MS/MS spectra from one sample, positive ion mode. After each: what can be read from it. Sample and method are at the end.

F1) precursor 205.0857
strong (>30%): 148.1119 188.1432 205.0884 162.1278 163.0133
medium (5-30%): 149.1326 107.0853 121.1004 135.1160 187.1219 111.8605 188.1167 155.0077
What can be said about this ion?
Tentative composition C12H13O3+. This scan alone may not settle the call. Eluted at 4510 s.

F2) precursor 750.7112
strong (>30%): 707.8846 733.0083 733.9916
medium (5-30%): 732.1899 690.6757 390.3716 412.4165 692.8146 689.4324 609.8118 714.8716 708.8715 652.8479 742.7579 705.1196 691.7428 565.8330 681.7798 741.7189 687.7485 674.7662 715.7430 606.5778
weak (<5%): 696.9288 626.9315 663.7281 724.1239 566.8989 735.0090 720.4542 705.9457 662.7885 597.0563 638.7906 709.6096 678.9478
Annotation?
Tentative composition C51H92NO2+. Eluted at 4513 s.

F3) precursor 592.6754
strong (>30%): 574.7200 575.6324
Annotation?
Tentative composition C41H86N+. This scan alone may not settle the call. Eluted at 4521 s.

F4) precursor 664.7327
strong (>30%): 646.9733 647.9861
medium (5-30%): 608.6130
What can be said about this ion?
Likely inorganic or metal-containing ion. This scan alone may not settle the call. Estimated probability 0.78. Eluted at 4522 s.

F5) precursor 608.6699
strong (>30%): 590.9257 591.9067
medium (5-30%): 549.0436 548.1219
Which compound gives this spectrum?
Tentative composition C41H86NO+. This scan alone may not settle the call. Eluted at 4523 s.

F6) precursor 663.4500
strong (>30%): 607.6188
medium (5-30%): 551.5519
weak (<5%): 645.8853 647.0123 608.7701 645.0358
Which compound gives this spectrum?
Tentative composition C42H64O4P+. This scan alone may not settle the call. Much of the strong signal is not assigned to this ion. Eluted at 4534 s.

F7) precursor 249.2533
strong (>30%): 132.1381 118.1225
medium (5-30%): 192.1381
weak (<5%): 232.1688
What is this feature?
Small ions: 132.1381 C7H18NO+, 118.1225 C6H16NO+. Formula: undetermined. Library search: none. Eluted at 4537 s.

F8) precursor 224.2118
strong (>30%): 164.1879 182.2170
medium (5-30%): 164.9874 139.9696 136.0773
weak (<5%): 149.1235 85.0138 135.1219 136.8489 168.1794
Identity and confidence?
Ion formula C13H26N3+; adduct and structure open. This scan alone may not settle the call. Much of the strong signal is not assigned to this ion. Eluted at 4544 s.

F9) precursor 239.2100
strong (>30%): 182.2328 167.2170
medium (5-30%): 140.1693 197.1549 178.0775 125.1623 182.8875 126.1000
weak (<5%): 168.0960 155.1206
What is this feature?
Ion formula C14H27N2O+; adduct and structure open. This scan alone may not settle the call. Much of the strong signal is not assigned to this ion. Eluted at 4546 s.

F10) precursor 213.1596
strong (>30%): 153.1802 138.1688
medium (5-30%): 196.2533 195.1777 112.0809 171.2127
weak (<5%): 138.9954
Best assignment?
Ion formula C11H21N2O2+; adduct and structure open. This scan alone may not settle the call. Much of the strong signal is not assigned to this ion. Eluted at 4546 s.

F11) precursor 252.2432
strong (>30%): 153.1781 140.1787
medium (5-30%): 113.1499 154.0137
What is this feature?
Ion formula C15H30N3+; adduct and structure open. This scan alone may not settle the call. Much of the strong signal is not assigned to this ion. Eluted at 4557 s.

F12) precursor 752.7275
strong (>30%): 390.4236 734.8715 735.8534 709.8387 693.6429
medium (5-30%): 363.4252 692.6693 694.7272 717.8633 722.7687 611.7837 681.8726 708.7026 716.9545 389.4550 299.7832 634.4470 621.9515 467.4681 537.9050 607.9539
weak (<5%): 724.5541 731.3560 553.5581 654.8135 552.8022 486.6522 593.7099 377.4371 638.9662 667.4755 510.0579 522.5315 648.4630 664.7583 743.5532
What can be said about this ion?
Tentatively the lipid CE 24:1 (C51H90O2, [M+NH4]+). Eluted at 4558 s.

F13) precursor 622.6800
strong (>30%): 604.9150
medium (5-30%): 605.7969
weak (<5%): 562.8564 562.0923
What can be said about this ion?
Likely inorganic or metal-containing ion. Estimated probability 0.65. Eluted at 4559 s.

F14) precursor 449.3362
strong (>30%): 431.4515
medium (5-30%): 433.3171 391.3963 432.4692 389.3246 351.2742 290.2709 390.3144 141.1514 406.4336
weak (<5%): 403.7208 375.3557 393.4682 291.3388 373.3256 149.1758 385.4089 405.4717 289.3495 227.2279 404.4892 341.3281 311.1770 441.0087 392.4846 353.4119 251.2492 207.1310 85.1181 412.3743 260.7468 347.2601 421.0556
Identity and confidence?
Tentative composition C26H45N2O4+. This scan alone may not settle the call. Much of the strong signal is not assigned to this ion. Eluted at 4560 s.

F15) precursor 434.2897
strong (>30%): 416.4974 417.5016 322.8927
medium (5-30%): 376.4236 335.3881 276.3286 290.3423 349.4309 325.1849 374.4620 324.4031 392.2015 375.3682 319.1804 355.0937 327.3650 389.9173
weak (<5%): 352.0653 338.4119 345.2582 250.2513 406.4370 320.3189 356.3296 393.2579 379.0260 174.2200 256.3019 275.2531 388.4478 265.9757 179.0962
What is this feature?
Tentative composition C25H40NO5+. Much of the strong signal is not assigned to this ion. Eluted at 4561 s.

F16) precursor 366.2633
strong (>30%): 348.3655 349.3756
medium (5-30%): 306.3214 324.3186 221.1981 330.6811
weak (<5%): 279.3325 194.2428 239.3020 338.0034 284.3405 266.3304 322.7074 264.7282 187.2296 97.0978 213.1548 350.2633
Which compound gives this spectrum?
Tentative composition C21H36NO4+. This scan alone may not settle the call. Much of the strong signal is not assigned to this ion. Eluted at 4564 s.

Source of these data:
Source: Homo sapiens
Mass spectrometer: LTQ Orbitrap Velos
Time: 48 h
Treatment: icMERS-CoV infection
Material: primary human airway epithelial cells
Method: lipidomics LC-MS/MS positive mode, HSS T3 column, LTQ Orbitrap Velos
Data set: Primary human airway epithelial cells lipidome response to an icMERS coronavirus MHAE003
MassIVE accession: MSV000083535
